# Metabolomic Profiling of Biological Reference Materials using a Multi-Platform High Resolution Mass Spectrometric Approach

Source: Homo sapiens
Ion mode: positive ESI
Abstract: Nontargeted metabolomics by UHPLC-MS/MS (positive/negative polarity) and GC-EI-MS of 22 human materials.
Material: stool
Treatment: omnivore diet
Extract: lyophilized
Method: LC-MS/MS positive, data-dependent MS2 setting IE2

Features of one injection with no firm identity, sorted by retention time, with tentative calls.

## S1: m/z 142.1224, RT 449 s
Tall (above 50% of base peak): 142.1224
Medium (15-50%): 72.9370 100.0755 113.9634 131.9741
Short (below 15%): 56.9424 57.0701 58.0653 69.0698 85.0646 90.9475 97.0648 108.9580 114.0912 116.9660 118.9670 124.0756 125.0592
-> Composition C8H16NO+; not identified further. Another ion of the same compound would help confirm this.

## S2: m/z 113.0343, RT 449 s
Tall (above 50% of base peak): 113.0343 [precursor]
Medium (15-50%): 70.0287 [C3H4NO+] 71.9402 96.0078 [C4H2NO2+]
Short (below 15%): 57.0700 67.0542 69.0333 69.0447 [C3H5N2+] 70.0653 71.0490 71.9293 72.9370 89.9506 90.9477 95.0240 [C4H3N2O+] 95.0492 95.0851 96.0807
-> Tentatively Uracil, O=c1cc[nH]c(=O)[nH]1 (C4H4N2O2, [M+H]+). (p = 0.63).
Chance of each structure for C4H4N2O2 [M+H]+: Uracil, O=c1cc[nH]c(=O)[nH]1: 63%; none of these: 37%

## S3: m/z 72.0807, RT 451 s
Tall (above 50% of base peak): 55.0545 [C4H7+] 72.0807 [precursor]
Medium (15-50%): 57.0575
Short (below 15%): 53.0389 56.0497
-> Composition C4H10N+; not identified further. (p = 1.00)

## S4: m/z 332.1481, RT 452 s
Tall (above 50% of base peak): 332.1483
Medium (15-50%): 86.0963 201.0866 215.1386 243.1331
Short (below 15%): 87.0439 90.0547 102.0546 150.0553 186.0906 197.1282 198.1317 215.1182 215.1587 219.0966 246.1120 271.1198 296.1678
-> Low-mass fragments fit 90.0547 C3H8NO2+, 87.0439 C4H7O2+, 86.0963 C5H12N+. Possible markers: 86.0963 (leucine or isoleucine immonium).

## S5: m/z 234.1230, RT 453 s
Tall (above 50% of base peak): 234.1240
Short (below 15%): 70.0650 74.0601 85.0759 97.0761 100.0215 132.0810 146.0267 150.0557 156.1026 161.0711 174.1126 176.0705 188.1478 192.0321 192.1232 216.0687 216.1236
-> Ion formula probably C12H16N3O2+. Another ion of the same compound would help confirm this.

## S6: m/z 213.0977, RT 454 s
Tall (above 50% of base peak): 185.1031 [C7H13N4O2+]
Short (below 15%): 70.0651 [C4H8N+] 86.0963 [C5H12N+] 88.0755 98.0236 167.0810 170.0797 [C6H10N4O2+•] 195.1132 213.1000 [precursor]
-> Tentatively CN(C=O)c1c(N)n(C)c(=O)n(C)c1=O (C8H12N4O3, [M+H]+). (p = 0.67).
Chance of each structure for C8H12N4O3 [M+H]+: CN(C=O)c1c(N)n(C)c(=O)n(C)c1=O: 67%; none of these: 33%

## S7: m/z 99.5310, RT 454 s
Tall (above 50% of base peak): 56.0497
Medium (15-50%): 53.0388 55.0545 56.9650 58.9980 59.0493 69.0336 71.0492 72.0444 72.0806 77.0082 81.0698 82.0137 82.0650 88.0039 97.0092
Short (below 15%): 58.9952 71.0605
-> Unassigned.

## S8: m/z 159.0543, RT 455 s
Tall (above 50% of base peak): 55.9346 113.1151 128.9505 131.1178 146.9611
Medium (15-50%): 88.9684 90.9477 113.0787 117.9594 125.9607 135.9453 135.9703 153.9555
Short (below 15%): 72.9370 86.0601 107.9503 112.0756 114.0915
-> Reads as inorganic or metal-containing ion. (p = 0.80)
